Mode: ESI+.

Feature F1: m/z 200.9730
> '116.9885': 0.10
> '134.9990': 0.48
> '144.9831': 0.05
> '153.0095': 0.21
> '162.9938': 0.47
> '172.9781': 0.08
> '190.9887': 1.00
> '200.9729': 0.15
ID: Probably not a sample metabolite as such: calcium adduct ion, CaC8H3NO3+. Observed at 0.8 min.

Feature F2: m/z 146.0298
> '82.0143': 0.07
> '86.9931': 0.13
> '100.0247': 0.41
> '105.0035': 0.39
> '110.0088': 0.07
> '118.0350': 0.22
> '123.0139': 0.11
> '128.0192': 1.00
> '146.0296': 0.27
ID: Probably not a sample metabolite as such: magnesium adduct ion, MgC3H8NO4+. Observed at 0.8 min.

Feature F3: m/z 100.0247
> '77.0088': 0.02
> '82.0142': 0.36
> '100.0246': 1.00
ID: Probably not a sample metabolite as such: magnesium adduct ion, MgC2H6NO2+. Observed at 0.9 min.

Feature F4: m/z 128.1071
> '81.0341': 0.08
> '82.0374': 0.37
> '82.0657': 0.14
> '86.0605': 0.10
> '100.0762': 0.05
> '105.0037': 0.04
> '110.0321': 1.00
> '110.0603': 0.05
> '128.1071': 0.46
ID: Best ion formula, uncertain: C7H14NO+. Some main peaks are unassigned, so the spectrum may be mixed. Observed at 0.7 min.

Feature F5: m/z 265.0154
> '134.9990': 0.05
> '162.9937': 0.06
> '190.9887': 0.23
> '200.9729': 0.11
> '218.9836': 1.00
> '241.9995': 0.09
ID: Likely metal adduct ion. Observed at 0.9 min.

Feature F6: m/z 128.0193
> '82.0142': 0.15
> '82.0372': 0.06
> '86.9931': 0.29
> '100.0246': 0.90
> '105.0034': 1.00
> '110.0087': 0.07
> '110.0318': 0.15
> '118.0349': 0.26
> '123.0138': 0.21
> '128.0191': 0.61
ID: Probably not a sample metabolite as such: magnesium adduct ion, MgC3H6NO3+. Observed at 0.8 min.

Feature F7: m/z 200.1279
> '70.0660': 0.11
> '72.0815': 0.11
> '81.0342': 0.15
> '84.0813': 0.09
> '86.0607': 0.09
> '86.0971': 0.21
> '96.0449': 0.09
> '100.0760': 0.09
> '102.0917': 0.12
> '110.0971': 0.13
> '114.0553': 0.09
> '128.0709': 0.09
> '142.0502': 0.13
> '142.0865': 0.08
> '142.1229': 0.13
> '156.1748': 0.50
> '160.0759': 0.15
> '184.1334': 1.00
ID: Composition C10H18NO3+; not identified further. Observed at 0.6 min.

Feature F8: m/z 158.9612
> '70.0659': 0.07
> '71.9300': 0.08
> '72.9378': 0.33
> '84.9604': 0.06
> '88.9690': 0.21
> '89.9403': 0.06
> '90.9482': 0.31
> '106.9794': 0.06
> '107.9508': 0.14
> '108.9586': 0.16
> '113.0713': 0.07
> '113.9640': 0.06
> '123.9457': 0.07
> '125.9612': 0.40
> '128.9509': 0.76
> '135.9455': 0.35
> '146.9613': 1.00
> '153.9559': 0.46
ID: Likely inorganic or metal-containing ion. Observed at 0.7 min.

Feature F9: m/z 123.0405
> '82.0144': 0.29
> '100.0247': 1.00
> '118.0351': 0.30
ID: Probably not a sample metabolite as such: magnesium adduct ion, MgC4H7N2O+. Observed at 0.9 min.

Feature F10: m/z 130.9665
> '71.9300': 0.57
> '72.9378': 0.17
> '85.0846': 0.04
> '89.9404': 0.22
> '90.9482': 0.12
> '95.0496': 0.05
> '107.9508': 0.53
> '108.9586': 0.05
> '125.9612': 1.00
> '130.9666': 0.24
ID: Likely inorganic or metal-containing ion. Observed at 0.7 min.

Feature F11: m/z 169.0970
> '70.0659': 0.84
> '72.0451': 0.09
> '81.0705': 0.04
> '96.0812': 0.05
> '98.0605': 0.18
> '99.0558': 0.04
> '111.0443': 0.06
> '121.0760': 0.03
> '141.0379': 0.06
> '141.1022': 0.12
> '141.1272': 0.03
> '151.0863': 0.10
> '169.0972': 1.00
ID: Tentatively Cyclo(-Ala-Pro), CC1N=C(O)C2CCCN2C1=O (C8H12N2O2, [M+H]+). Class: Carboxylic acids and derivatives. Observed at 0.6 min.
Candidates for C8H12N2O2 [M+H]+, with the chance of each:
- Cyclo(-Ala-Pro), CC1N=C(O)C2CCCN2C1=O: 69%
- not listed: 31%
Annotated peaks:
- 70.0659 = C4H8N+ (C4H5NO2 lost)
- 72.0451 = C3H6NO+ (C5H7NO lost)
- 81.0705 = C6H9+ (C2H4N2O2 lost)
- 96.0812 = C6H10N+ (C2H3NO2 lost)
- 98.0605 = C5H8NO+ (C3H5NO lost)
- 99.0558 = C4H7N2O+ (C4H6O lost)
- 111.0443 = C6H7O2+ (C2H6N2 lost)
- 121.0760 = C7H9N2+ (CH4O2 lost)
- 141.1022 = C7H13N2O+ (CO lost)
- 151.0863 = C8H11N2O+ (H2O lost)
- 169.0972 = C8H13N2O2+ (precursor)

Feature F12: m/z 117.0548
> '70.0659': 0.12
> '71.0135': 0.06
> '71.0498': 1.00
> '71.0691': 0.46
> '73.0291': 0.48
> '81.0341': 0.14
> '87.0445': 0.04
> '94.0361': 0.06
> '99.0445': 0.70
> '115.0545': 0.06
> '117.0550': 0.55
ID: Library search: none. No confident formula. Losses from the precursor: H2O to 99.0445, 2 H2O to 81.0341, CH2O2 to 71.0498. By mass alone: 99.0445 C5H7O2+. Observed at 0.7 min.

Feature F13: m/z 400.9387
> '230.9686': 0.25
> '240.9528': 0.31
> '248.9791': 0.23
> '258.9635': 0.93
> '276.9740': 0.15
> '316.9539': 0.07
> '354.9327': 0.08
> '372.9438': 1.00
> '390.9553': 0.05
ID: Likely inorganic or metal-containing ion. Observed at 0.9 min.

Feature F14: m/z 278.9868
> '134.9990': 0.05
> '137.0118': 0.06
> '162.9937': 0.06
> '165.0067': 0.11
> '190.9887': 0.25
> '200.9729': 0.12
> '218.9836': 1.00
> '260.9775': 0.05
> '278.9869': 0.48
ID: Likely metal adduct ion. Observed at 0.9 min.

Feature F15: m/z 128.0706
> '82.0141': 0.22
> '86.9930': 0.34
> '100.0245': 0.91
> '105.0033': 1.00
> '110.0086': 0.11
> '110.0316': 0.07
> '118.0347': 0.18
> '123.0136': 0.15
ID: Best ion formula, uncertain: C6H10NO2+. Some main peaks are unassigned, so the spectrum may be mixed. Observed at 0.8 min.

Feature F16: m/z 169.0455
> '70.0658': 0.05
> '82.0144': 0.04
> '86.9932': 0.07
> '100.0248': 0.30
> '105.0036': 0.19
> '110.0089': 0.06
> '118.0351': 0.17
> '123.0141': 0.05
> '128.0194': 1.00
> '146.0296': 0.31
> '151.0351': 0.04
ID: Probably not a sample metabolite as such: magnesium adduct ion, MgC5H9N2O3+. Observed at 0.8 min.

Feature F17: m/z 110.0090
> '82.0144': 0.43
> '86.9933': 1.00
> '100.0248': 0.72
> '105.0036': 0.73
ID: Probably not a sample metabolite as such: magnesium adduct ion, MgC3H4NO2+. Observed at 0.8 min.

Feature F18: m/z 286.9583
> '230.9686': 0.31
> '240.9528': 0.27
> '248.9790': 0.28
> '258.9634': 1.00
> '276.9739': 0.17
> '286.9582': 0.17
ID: Likely inorganic or metal-containing ion. Observed at 0.9 min.

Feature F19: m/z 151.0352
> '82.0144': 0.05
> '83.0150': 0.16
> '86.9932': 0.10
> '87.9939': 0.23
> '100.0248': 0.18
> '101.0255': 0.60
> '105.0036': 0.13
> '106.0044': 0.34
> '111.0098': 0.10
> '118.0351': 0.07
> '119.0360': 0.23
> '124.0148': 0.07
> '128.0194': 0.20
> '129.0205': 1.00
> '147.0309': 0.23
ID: Probably not a sample metabolite as such: magnesium adduct ion, MgC5H7N2O2+. A better scan would help confirm this. Observed at 0.8 min.

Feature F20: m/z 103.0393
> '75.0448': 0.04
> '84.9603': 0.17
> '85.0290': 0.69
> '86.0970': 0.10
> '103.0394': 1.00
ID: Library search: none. No confident formula. Losses from the precursor: H2O to 85.0290. By mass alone: 85.0290 C4H5O2+. Observed at 0.8 min.

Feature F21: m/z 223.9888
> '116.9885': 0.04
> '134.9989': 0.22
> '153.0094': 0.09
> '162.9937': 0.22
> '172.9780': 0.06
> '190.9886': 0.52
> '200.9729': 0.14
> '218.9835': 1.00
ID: Likely metal adduct ion. Observed at 0.8 min.

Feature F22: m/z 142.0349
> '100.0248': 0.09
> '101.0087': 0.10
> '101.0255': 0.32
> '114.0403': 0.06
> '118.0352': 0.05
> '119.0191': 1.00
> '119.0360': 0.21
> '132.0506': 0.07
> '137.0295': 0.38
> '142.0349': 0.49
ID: Probably not a sample metabolite as such: magnesium adduct ion, MgC4H8NO3+. Observed at 0.8 min.

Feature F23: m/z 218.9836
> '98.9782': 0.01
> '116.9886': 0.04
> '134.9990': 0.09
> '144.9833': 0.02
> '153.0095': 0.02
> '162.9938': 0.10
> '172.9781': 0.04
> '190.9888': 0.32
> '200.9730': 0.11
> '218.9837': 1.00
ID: Probably not a sample metabolite as such: calcium adduct ion, CaC8H5NO4+. A better scan would help confirm this. Observed at 0.8 min.

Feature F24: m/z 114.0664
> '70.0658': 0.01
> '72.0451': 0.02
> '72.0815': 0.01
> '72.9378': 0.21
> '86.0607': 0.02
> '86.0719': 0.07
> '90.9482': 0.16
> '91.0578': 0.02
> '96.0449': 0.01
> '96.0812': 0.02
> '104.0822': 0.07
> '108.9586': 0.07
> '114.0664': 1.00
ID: Best ion formula, uncertain: C4H8N3O+. The call may need more than this one scan. Observed at 0.7 min.

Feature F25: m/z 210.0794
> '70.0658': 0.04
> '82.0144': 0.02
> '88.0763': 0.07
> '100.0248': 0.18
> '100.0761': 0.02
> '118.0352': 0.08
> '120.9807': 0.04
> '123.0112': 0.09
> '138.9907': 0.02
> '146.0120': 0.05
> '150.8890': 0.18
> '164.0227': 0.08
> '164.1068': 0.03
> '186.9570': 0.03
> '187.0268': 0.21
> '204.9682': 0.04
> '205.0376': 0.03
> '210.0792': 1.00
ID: Best ion formula, uncertain: C7H16NO4S+. Observed at 0.8 min.

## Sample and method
Organism: Streptomyces cattleya
MS platform: Q Exactive
Medium: R5A
Genotype: wild type
Extract: methanol
Study: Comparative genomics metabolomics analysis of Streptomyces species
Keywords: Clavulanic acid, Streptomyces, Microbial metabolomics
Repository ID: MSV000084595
